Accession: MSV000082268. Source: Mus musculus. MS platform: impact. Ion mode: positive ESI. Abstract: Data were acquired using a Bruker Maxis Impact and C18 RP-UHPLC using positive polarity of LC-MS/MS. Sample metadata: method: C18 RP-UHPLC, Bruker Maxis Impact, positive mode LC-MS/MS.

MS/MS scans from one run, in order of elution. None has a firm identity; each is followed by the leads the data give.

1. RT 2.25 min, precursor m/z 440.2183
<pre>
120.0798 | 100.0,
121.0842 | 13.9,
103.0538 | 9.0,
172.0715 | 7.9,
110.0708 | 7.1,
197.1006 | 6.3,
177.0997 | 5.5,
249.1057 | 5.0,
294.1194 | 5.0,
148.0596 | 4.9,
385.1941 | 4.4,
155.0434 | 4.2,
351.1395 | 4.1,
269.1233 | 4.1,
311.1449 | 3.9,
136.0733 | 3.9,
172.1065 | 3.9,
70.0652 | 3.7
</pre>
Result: By mass alone: 103.0538 C8H7+.

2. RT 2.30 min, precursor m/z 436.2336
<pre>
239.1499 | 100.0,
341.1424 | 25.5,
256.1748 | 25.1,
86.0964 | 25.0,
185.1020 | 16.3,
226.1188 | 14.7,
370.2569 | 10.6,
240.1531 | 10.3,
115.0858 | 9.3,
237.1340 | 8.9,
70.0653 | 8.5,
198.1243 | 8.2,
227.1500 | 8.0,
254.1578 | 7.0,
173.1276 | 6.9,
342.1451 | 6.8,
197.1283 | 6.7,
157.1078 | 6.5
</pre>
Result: By mass alone: 115.0858 C5H11N2O+, 86.0964 C5H12N+, 70.0653 C4H8N+. Possible markers: 86.0964 (leucine or isoleucine immonium).

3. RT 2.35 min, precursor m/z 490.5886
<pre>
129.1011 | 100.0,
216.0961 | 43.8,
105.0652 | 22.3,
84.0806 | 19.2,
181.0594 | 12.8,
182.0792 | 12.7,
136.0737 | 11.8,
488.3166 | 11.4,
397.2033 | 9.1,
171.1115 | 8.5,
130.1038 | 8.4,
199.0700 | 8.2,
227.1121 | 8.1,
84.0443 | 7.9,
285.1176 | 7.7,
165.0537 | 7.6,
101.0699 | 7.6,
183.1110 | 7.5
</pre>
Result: By mass alone: 101.0699 C4H9N2O+, 84.0806 C5H10N+, 84.0443 C4H6NO+. Possible markers: 84.0806 (lysine or pipecolate immonium).

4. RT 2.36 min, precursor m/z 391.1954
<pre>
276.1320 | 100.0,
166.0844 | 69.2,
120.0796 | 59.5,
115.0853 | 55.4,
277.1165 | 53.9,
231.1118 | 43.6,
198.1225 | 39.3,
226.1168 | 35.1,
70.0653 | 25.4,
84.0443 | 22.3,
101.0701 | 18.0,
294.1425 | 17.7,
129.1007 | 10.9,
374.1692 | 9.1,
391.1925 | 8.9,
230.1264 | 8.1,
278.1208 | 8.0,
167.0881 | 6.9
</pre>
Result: [M+H]+ of C19H26N4O5; a weak lead is Pro-Gln-Phe, NC(=O)CCC(NC(=O)C1CCCN1)C(=O)NC(Cc1ccccc1)C(=O)O or something close to it.
Chance of each structure for C19H26N4O5 [M+H]+: Pro-Gln-Phe, NC(=O)CCC(NC(=O)C1CCCN1)C(=O)NC(Cc1ccccc1)C(=O)O 0.66; NC(CCC(=O)NC(=O)C1CCCN1)C(=O)NC(Cc1ccccc1)C(=O)O (in silico) 0.03; something else 0.31
Peaks: 70.0653 = C4H8N+; 84.0443 = C4H6NO+; 101.0701 = C4H9N2O+; 115.0853 = C5H11N2O+; 166.0844 = C9H12NO2+; 198.1225 = C9H16N3O2+; 226.1168 = C10H16N3O3+; 230.1264 = C13H16N3O+; 231.1118 = C13H15N2O2+; 276.1320 = C14H18N3O3+; 277.1165 = C14H17N2O4+; 294.1425 = C14H20N3O4+; 374.1692 = C19H24N3O5+; 391.1925 = C19H27N4O5+ (precursor)

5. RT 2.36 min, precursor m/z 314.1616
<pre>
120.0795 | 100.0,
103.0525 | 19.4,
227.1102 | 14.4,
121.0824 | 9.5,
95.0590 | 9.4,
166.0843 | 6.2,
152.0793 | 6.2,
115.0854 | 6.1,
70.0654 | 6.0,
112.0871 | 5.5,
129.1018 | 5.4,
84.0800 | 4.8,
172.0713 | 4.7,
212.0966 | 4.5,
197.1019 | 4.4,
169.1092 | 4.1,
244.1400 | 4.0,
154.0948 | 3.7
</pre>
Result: By mass alone: 115.0854 C5H11N2O+, 95.0590 C5H7N2+, 70.0654 C4H8N+.

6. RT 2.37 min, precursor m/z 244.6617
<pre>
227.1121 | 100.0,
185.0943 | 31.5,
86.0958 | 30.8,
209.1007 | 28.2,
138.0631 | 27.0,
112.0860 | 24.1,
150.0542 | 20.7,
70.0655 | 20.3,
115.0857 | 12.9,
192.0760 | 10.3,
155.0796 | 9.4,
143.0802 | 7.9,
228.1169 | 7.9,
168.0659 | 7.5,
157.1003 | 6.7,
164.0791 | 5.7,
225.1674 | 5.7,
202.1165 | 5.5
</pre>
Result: Unassigned.

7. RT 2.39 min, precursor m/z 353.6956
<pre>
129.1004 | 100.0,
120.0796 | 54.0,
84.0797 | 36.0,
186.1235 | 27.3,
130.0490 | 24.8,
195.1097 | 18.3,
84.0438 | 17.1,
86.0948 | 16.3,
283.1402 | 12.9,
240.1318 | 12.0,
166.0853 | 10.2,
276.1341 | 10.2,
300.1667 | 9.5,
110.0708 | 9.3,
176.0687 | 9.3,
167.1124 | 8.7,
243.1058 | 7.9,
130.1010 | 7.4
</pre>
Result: By mass alone: 130.0490 C5H8NO3+, 86.0948 C5H12N+, 84.0797 C5H10N+, 84.0438 C4H6NO+. Possible markers: 86.0948 (leucine or isoleucine immonium), 84.0797 (lysine or pipecolate immonium), 84.0438 (glutamate or glutamine fragment).

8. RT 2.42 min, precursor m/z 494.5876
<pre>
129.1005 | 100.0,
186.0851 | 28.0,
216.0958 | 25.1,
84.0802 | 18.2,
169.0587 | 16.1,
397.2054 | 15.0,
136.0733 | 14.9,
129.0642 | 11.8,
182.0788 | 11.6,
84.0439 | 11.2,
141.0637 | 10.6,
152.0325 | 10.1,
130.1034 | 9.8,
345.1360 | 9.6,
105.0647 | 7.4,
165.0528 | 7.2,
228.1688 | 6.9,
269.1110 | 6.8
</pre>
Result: By mass alone: 129.0642 C5H9N2O2+, 84.0802 C5H10N+, 84.0439 C4H6NO+. Possible markers: 84.0802 (lysine or pipecolate immonium).

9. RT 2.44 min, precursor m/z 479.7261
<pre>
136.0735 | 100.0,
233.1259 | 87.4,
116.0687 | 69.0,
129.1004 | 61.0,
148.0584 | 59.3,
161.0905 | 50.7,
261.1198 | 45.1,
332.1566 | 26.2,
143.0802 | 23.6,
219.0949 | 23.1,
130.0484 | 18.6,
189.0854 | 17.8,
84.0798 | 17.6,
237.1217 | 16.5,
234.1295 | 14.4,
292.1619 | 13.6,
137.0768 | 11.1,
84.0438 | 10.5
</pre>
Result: By mass alone: 130.0484 C5H8NO3+, 116.0687 C5H10NO2+, 84.0798 C5H10N+, 84.0438 C4H6NO+. Possible markers: 84.0798 (lysine or pipecolate immonium).

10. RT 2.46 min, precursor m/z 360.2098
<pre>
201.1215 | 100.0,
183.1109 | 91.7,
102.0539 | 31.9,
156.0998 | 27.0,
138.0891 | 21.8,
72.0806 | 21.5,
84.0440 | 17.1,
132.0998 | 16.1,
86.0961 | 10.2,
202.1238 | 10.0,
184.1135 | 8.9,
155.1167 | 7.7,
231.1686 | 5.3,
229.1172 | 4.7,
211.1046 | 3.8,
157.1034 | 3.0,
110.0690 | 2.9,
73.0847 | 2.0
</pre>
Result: [M+H]+ of C16H29N3O6; a weak lead is Glu-Val-Leu, CC(C)CC(NC(=O)C(NC(=O)C(N)CCC(=O)O)C(C)C)C(=O)O or something close to it.
Chance of each structure for C16H29N3O6 [M+H]+: Glu-Val-Leu, CC(C)CC(NC(=O)C(NC(=O)C(N)CCC(=O)O)C(C)C)C(=O)O 0.32; Glu-Val-Ile, CCC(C)C(NC(=O)C(NC(=O)C(N)CCC(=O)O)C(C)C)C(=O)O 0.11; something else 0.57
Peaks: 72.0806 = C4H10N+; 84.0440 = C4H6NO+; 86.0961 = C5H12N+; 102.0539 = C4H8NO2+; 132.0998 = C6H14NO2+; 138.0891 = C8H12NO+; 155.1167 = C8H15N2O+; 156.0998 = C8H14NO2+; 183.1109 = C9H15N2O2+; 201.1215 = C9H17N2O3+; 229.1172 = C10H17N2O4+; 231.1686 = C11H23N2O3+

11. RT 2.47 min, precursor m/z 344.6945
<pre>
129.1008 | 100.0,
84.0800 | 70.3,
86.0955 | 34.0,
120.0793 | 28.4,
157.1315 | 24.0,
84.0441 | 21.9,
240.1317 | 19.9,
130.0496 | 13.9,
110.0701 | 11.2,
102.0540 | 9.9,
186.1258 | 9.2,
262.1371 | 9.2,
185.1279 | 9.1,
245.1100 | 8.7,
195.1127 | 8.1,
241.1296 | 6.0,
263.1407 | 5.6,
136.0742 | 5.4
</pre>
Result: By mass alone: 102.0540 C4H8NO2+, 86.0955 C5H12N+, 84.0800 C5H10N+, 84.0441 C4H6NO+. Possible markers: 86.0955 (leucine or isoleucine immonium), 84.0800 (lysine or pipecolate immonium), 84.0441 (glutamate or glutamine fragment).

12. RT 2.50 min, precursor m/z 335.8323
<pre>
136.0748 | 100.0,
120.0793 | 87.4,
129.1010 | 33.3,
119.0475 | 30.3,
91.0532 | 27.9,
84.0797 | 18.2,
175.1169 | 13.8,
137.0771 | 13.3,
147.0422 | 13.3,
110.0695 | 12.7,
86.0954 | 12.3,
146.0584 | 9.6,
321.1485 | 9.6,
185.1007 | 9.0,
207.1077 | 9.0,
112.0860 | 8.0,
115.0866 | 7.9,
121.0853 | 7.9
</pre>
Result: By mass alone: 115.0866 C5H11N2O+, 91.0532 C7H7+, 86.0954 C5H12N+, 84.0797 C5H10N+. Possible markers: 91.0532 (benzyl or tropylium), 84.0797 (lysine or pipecolate immonium).

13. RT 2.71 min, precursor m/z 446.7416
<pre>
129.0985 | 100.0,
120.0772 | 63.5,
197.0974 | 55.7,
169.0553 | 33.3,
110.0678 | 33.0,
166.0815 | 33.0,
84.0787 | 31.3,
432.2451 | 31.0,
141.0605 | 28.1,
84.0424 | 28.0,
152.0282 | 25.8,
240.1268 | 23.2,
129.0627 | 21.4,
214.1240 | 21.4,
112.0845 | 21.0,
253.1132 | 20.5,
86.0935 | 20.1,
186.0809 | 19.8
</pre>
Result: Unassigned.

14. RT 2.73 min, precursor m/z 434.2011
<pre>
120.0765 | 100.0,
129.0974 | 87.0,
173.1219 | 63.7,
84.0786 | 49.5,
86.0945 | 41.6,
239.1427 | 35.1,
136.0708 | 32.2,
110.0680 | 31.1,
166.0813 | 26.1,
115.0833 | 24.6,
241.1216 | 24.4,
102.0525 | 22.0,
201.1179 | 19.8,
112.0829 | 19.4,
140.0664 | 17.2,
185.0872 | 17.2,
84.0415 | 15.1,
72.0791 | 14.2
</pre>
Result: By mass alone: 86.0945 C5H12N+, 72.0791 C4H10N+. Possible markers: 86.0945 (leucine or isoleucine immonium).

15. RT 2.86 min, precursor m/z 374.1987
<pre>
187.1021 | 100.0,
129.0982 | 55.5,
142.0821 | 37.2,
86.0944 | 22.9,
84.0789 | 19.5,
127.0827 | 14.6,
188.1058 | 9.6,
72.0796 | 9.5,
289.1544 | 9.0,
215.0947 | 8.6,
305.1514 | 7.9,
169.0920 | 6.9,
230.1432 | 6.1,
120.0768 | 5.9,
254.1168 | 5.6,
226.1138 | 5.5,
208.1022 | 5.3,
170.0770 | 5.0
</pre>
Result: By mass alone: 84.0789 C5H10N+, 72.0796 C4H10N+. Possible markers: 84.0789 (lysine or pipecolate immonium).

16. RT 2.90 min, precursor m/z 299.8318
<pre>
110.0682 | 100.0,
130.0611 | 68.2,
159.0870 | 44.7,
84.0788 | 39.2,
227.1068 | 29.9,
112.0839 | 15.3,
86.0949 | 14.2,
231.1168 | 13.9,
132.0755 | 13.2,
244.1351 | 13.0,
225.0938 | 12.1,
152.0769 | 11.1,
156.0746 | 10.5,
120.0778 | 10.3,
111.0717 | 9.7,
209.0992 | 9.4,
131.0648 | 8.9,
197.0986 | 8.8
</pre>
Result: By mass alone: 86.0949 C5H12N+, 84.0788 C5H10N+. Possible markers: 84.0788 (lysine or pipecolate immonium).

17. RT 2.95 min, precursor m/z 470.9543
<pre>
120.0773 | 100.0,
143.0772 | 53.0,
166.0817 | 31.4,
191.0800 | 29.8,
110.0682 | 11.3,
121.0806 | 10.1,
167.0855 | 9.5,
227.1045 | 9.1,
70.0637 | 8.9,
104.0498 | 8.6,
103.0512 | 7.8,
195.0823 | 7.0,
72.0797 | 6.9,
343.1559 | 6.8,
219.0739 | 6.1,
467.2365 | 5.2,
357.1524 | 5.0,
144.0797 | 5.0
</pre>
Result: By mass alone: 72.0797 C4H10N+, 70.0637 C4H8N+.

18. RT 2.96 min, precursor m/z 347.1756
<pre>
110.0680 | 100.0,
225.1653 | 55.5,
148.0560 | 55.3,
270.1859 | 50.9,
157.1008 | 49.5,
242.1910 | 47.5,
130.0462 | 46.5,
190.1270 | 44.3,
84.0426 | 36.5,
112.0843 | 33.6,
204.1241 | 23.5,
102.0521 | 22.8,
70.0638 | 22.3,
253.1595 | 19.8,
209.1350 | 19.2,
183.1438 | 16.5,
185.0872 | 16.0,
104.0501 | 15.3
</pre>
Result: By mass alone: 157.1008 C12H13+, 70.0638 C4H8N+. Possible markers: 70.0638 (proline immonium).

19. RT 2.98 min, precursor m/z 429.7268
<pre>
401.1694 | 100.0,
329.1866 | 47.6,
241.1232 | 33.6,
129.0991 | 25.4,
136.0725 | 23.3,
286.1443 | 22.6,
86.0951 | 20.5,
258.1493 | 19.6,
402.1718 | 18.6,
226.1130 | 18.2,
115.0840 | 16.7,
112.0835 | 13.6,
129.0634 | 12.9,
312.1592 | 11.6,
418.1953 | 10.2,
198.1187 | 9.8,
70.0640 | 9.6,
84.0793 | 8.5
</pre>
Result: By mass alone: 86.0951 C5H12N+, 84.0793 C5H10N+, 70.0640 C4H8N+. Possible markers: 86.0951 (leucine or isoleucine immonium).

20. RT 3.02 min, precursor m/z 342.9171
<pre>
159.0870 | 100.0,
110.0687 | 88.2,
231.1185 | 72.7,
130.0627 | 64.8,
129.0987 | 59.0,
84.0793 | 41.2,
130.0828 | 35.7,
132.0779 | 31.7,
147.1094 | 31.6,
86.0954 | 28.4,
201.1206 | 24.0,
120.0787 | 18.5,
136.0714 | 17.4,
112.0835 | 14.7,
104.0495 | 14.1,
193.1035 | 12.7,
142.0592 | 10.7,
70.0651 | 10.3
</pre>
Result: By mass alone: 142.0592 C5H8N3O2+, 104.0495 C7H6N+, 86.0954 C5H12N+, 84.0793 C5H10N+, 70.0651 C4H8N+. Possible markers: 86.0954 (leucine or isoleucine immonium), 84.0793 (lysine or pipecolate immonium).

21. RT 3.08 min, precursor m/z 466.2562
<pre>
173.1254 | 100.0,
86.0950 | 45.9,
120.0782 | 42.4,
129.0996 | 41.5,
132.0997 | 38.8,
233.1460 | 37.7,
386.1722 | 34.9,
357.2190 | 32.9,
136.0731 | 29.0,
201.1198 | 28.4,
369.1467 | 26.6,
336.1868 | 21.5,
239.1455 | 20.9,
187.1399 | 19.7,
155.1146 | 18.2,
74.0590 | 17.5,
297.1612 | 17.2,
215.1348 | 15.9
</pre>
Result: By mass alone: 86.0950 C5H12N+, 74.0590 C3H8NO+. Possible markers: 86.0950 (leucine or isoleucine immonium).

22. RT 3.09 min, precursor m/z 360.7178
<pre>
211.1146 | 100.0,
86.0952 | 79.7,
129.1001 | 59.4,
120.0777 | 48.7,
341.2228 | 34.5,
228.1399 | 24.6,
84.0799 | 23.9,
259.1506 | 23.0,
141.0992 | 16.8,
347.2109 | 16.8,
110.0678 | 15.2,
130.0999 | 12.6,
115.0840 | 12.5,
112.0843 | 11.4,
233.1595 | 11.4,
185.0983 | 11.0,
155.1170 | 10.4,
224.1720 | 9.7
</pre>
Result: By mass alone: 155.1170 C8H15N2O+, 86.0952 C5H12N+, 84.0799 C5H10N+. Possible markers: 86.0952 (leucine or isoleucine immonium), 84.0799 (lysine or pipecolate immonium).

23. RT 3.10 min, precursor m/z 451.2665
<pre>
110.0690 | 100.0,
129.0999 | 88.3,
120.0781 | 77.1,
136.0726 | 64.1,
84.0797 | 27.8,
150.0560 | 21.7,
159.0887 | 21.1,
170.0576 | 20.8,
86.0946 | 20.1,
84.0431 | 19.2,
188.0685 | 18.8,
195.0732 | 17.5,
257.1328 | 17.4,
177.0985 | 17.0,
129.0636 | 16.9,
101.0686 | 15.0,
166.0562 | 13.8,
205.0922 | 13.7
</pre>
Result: By mass alone: 86.0946 C5H12N+, 84.0797 C5H10N+, 84.0431 C4H6NO+. Possible markers: 86.0946 (leucine or isoleucine immonium), 84.0797 (lysine or pipecolate immonium), 84.0431 (glutamate or glutamine fragment).

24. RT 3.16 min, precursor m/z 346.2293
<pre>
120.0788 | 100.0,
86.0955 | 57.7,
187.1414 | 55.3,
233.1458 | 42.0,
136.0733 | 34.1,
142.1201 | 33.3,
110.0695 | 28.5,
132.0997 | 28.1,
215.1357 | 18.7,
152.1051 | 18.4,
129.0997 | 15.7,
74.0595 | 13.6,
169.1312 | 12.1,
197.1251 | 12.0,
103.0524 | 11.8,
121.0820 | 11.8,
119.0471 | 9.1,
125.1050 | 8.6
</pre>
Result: [M+H]+ of C16H31N3O5; a weak lead is Thr-Leu-Ile, CCC(C)C(NC(=O)C(CC(C)C)NC(=O)C(N)C(C)O)C(=O)O or something close to it.
Peaks: 74.0595 = C3H8NO+; 86.0955 = C5H12N+; 103.0524 = C8H7+; 110.0695 = C5H8N3+; 119.0471 = C8H7O+; 125.1050 = C7H13N2+; 132.0997 = C6H14NO2+; 142.1201 = C8H16NO+; 152.1051 = C9H14NO+; 169.1312 = C9H17N2O+; 187.1414 = C9H19N2O2+; 215.1357 = C10H19N2O3+; 233.1458 = C10H21N2O4+

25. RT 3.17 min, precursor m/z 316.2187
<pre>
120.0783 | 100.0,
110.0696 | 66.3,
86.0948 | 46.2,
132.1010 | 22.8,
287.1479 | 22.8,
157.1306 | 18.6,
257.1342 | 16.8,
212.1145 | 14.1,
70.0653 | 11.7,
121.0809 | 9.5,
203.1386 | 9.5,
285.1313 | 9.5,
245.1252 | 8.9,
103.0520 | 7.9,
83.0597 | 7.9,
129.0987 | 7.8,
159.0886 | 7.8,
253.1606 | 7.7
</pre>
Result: Ion C15H30N3O4+, likely [M+H]+ of C15H29N3O4; structure open. A better scan would help confirm this.
Chance of each structure for C15H29N3O4 [M+H]+: Leu-Ala-Leu, CC(C)CC(N)C(=O)NC(C)C(=O)NC(CC(C)C)C(=O)O 0.12; something else 0.88
Peaks: 70.0653 = C4H8N+; 83.0597 = C4H7N2+; 86.0948 = C5H12N+; 110.0696 = C5H8N3+; 132.1010 = C6H14NO2+; 203.1386 = C9H19N2O3+; 212.1145 = C10H16N2O3+•
